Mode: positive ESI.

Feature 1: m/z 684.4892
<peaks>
323.2570(100) (C20H35O3+)
133.0853(12) (C6H13O3+)
89.0592(10) (C4H9O2+)
184.0726(8)
279.2292(4)
177.1111(3)
104.1064(3)
95.0846(2)
253.1777(2)
305.2485(2)
666.3807(2)
300.7088(2)
312.0555(2)
380.1877(2)
250.0490(2)
54.0418(2)
166.8150(2)
107.9687(2)
267.0301(1)
321.0220(1)
143.9502(1)
273.1273(1)
138.0831(1)
375.4631(1)
81.0694(1)
163.1468(1)
113.0422(1)
</peaks>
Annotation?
Ion formula probably C34H70NO12+. The call may need more than this one scan. (p = 0.57). RT 8.4 min.

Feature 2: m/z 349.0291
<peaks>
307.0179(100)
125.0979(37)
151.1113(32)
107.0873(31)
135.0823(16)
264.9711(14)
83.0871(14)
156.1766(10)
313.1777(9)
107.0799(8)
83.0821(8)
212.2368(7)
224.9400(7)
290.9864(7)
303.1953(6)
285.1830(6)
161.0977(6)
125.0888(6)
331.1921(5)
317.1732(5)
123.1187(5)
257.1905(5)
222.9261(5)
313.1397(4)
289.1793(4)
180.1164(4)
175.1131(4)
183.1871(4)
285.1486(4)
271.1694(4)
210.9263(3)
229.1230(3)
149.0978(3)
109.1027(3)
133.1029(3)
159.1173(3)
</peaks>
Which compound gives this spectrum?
Precursor loses C2H2O to 307.0179. RT 8.4 min.

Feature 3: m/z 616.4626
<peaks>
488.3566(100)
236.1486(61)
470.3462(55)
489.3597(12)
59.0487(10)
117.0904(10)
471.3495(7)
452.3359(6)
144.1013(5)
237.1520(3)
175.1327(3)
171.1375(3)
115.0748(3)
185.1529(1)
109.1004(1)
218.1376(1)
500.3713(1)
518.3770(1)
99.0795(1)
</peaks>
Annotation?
Composition C30H66NO11+; not identified further. This scan alone may not settle the call. RT 8.4 min.

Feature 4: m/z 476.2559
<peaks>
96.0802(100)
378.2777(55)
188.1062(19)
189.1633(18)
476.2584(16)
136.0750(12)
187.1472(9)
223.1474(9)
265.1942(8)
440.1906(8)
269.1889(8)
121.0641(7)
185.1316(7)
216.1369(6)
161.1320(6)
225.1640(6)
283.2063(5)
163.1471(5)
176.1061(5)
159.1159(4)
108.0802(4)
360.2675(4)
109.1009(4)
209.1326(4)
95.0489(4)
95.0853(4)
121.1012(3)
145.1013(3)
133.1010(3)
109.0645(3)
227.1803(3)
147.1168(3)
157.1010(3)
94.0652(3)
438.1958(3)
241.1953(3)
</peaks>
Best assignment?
Formula candidates: C26H39NO5P+, score 0.53. The first would be C26H38NO5P as [M+H]+. Assuming C26H39NO5P+: peaks explained: 378.2777 C26H36NO+, 269.1889 C19H25O+, 265.1942 C20H25+, 223.1474 C17H19+, 216.1369 C14H18NO+, 189.1633 C14H21+, 188.1062 C12H14NO+, 187.1472 C14H19+, 185.1316 C14H17+, 176.1061 C11H14NO+, 163.1471 C12H19+, 161.1320 C12H17+, 159.1159 C12H15+, 136.0750 C8H10NO+, 121.0641 C8H9O+, 108.0802 C7H10N+, 96.0802 C6H10N+. Precursor loses H3PO4 to 378.2777. RT 8.4 min.

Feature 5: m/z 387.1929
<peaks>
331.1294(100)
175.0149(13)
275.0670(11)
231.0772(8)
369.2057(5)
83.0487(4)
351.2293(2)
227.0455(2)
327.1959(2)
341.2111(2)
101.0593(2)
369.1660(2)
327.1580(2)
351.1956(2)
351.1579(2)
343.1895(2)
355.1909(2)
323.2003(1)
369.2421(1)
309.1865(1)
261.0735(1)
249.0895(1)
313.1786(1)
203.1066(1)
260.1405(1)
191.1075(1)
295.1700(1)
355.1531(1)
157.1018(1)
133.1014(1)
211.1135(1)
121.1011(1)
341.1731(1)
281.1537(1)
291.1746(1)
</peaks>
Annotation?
Formula candidates: C24H28NaO3+, score 0.13. Precursor loses C4H8 to 331.1294. RT 8.4 min.

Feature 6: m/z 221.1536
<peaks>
221.1523(100) (C14H21O2+ (precursor))
161.1319(14) (C12H17+ (C2H4O2 lost))
215.0486(5)
211.0536(4)
201.0326(2)
187.0535(2)
203.1424(2) (C14H19O+ (H2O lost))
179.1423(2) (C12H19O+ (C2H2O lost))
197.0379(2)
133.1008(2) (C10H13+ (C4H8O2 lost))
175.1476(1) (C13H19+ (CH2O2 lost))
151.0746(1) (C9H11O2+ (C5H10 lost))
191.0486(1)
206.1085(1)
179.1057(1) (C11H15O2+ (C3H6 lost))
161.0954(1) (C11H13O+ (C3H8O lost))
185.1324(1) (C14H17+ (2 H2O lost))
165.0900(1) (C10H13O2+ (C4H8 lost))
173.0381(1)
163.1110(1) (C11H15O+ (C3H6O lost))
203.1060(1)
175.1111(1) (C12H15O+ (C2H6O lost))
209.0384(1)
185.0382(1)
219.0427(1)
165.0548(1)
177.0320(1)
135.1166(1) (C10H15+ (C4H6O2 lost))
193.1006(1)
163.0540(1)
145.1009(1) (C11H13+ (C3H8O2 lost))
193.1217(1) (C12H17O2+ (C2H4 lost))
119.0853(1)
147.1165(1)
147.0802(1)
167.0485(1)
</peaks>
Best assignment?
Ion C14H21O2+, likely [M+H]+ of C14H20O2; structure open. (p = 0.76). RT 8.5 min.

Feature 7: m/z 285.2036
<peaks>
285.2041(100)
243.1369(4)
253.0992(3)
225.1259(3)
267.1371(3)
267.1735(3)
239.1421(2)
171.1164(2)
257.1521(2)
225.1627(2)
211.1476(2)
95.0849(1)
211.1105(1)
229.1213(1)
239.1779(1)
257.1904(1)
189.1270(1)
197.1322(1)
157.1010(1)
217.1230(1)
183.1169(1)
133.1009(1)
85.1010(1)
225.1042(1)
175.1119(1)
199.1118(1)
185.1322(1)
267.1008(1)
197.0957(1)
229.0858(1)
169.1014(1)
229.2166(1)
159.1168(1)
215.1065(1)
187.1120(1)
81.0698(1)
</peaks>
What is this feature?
Low-mass fragments fit 95.0849 C7H11+, 85.1010 C6H13+, 81.0698 C6H9+. RT 8.5 min.

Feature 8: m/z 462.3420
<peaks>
462.3412(100) (C24H48NO7+ (precursor))
104.1065(47) (C5H14NO+)
132.1015(16) (C6H14NO2+)
178.1069(6) (C7H16NO4+)
105.1097(2)
86.0960(1)
252.1430(1)
133.1052(1)
</peaks>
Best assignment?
Tentatively LDGCC 14:0, CCCCCCCCCCCCCC(=O)OCC(O)COC(OCC[N+](C)(C)C)C(=O)[O-] or a related isomer (C24H47NO7, [M+H]+). (p = 0.63). RT 8.5 min.
Ranked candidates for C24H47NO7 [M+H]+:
  LDGCC 14:0, CCCCCCCCCCCCCC(=O)OCC(O)COC(OCC[N+](C)(C)C)C(=O)[O-] (0.63)
  none of these (0.37)

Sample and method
Source given for the study: environmental samples
Acquired on: LTQ Orbitrap Elite
Preparation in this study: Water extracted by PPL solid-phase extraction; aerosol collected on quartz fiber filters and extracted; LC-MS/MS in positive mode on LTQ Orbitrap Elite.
Material: seawater or river water
Setting: surf zone
Latitude and longitude as deposited: 32.54 N, 117.13 W
Method: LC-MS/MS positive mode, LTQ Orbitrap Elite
Site: Border Field
Extract: PPL solid-phase extraction
Dataset: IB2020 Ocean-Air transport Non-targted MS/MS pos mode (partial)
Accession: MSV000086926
